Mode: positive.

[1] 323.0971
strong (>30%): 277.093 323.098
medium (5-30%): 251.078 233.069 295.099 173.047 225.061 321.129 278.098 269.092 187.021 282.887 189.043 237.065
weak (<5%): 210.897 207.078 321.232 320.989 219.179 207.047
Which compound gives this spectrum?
Ion formula probably C16H16N2NaO4+. Estimated probability 0.61. It comes off at 89 s.
Peaks:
m/z 251.078 C13H12N2NaO2+ loss of C3H4O2
m/z 277.093 C15H14N2NaO2+ loss of CH2O2
m/z 323.098 C16H16N2NaO4+ (precursor)

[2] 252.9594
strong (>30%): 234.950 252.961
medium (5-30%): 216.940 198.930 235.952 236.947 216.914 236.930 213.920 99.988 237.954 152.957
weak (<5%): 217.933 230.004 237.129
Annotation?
Reads as inorganic or metal-containing ion. Estimated probability 0.80. It comes off at 89 s.

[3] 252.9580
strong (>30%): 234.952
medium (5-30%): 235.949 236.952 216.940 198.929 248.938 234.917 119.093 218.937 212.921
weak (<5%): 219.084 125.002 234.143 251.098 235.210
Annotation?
Reads as inorganic or metal-containing ion. Estimated probability 0.80. It comes off at 90 s.

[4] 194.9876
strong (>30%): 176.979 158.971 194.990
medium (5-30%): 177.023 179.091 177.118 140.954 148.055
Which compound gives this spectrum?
Reads as inorganic or metal-containing ion. Estimated probability 0.80. It comes off at 92 s.

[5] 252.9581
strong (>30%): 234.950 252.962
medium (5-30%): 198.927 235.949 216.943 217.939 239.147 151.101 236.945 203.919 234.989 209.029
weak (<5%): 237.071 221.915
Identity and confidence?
Reads as inorganic or metal-containing ion. Estimated probability 0.80. It comes off at 96 s.

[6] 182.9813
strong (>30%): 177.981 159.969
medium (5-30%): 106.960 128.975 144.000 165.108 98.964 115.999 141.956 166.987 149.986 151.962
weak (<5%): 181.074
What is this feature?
Reads as inorganic or metal-containing ion. This scan alone may not settle the call. Estimated probability 0.74. It comes off at 98 s.

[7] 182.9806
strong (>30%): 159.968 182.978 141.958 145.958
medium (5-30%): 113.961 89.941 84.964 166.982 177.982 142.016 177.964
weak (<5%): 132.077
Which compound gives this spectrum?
Reads as inorganic or metal-containing ion. This scan alone may not settle the call. Estimated probability 0.55. It comes off at 102 s.

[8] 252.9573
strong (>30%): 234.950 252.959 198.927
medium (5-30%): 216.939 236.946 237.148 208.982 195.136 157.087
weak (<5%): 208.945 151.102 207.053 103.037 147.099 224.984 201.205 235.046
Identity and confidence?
Reads as inorganic or metal-containing ion. Estimated probability 0.80. It comes off at 105 s.

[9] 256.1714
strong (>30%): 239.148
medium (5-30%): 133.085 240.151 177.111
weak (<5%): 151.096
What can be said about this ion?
Tentative formulas, best first: C14H26NOS+, score 0.19. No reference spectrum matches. It comes off at 107 s.

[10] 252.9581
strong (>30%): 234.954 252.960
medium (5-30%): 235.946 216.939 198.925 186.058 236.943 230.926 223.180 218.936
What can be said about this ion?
Reads as inorganic or metal-containing ion. Estimated probability 0.80. It comes off at 107 s.

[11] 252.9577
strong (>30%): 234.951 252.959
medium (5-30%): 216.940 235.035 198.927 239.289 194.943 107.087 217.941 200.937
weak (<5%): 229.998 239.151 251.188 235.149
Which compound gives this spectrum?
Reads as inorganic or metal-containing ion. Estimated probability 0.80. It comes off at 109 s.

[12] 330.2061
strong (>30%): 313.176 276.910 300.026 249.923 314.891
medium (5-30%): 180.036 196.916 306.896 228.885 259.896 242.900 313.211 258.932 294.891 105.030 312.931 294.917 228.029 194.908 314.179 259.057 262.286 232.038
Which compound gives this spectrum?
Ion formula probably C20H28NO3+. This scan alone may not settle the call. Much of the strong signal is not assigned to this ion. It comes off at 113 s.

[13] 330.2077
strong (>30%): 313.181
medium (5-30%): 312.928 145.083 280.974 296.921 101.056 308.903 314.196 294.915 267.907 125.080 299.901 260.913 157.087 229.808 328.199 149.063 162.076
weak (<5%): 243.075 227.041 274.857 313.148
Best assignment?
Ion formula probably C20H28NO3+. This scan alone may not settle the call. Estimated probability 0.77. It comes off at 114 s.
Peaks:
m/z 157.087 C8H13O3+ loss of C12H15N
m/z 313.181 C20H25O3+ loss of NH3

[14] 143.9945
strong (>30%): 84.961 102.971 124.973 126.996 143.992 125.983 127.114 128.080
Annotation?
Reads as inorganic or metal-containing ion. Estimated probability 0.80. It comes off at 115 s.

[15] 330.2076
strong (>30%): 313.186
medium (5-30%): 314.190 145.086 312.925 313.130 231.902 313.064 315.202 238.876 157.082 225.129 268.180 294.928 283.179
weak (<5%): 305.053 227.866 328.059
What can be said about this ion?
Ion formula probably C20H28NO3+. This scan alone may not settle the call. It comes off at 116 s.

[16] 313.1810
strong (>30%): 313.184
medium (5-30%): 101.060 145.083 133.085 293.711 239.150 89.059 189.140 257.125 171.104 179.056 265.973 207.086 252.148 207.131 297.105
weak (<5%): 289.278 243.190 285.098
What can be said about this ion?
Ion formula probably C20H25O3+. This ion alone may not settle the call. It comes off at 119 s.

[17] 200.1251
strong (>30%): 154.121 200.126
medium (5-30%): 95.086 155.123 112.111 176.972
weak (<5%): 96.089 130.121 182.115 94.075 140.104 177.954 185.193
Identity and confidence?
Losses from the precursor: CH2O2 to 154.121. Small ions: 112.111 C7H14N+. No formula scored well. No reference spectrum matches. It comes off at 124 s.

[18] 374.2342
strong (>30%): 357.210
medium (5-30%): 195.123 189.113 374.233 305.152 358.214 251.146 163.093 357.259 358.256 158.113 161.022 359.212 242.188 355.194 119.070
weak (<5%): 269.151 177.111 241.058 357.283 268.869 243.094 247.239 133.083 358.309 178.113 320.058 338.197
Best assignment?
Likely formula C15H32O9 ([M+NH4]+, ion C15H36NO9+). Likely class: Glycerolipids. This scan alone may not settle the call. Estimated probability 0.88. It comes off at 130 s.
Peaks:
m/z 119.070 C5H11O3+
m/z 177.111 C8H17O4+ loss of C7H19NO5
m/z 189.113 C9H17O4+ loss of C6H19NO5
m/z 195.123 C8H19O5+ loss of C7H17NO4
m/z 357.210 C15H33O9+ loss of NH3
Ranked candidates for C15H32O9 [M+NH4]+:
OCCOCCOCCOCCOCC(O)COCCOCCO (in silico), p=5%
1,3-bis[2-[2-(2-hydroxyethoxy)ethoxy]ethoxy]propan-2-ol, OCCOCCOCCOCC(O)COCCOCCOCCO, p=4%
OCCOCCOCCOCCOCCOCC(O)COCCO (in silico), p=3%
none of these, p=88%

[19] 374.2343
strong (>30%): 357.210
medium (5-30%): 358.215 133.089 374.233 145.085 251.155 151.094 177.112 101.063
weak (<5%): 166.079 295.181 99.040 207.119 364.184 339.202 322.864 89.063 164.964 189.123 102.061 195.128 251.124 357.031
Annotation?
Likely formula C15H32O9 ([M+NH4]+, ion C15H36NO9+). Likely class: Glycerolipids. This scan alone may not settle the call. Estimated probability 0.89. It comes off at 131 s.
Peaks:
m/z 145.085 C7H13O3+
m/z 177.112 C8H17O4+ loss of C7H19NO5
m/z 357.210 C15H33O9+ loss of NH3
Ranked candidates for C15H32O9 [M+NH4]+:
OCCOCCOCCOCCOCC(O)COCCOCCO (in silico), p=5%
1,3-bis[2-[2-(2-hydroxyethoxy)ethoxy]ethoxy]propan-2-ol, OCCOCCOCCOCC(O)COCCOCCOCCO, p=4%
OCCOCCOCCOCCOCCOCC(O)COCCO (in silico), p=3%
none of these, p=88%

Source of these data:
Species: Homo sapiens
MS platform: maXis
Preparation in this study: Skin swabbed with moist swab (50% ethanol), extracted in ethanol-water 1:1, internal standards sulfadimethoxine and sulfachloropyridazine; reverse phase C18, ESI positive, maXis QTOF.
Sample metadata: material: facial skin swab; clinical group: healthy; method: C18 reverse phase, ESI positive, maXis; extract: ethanol-water 1:1
Project: Shiseido skin samples
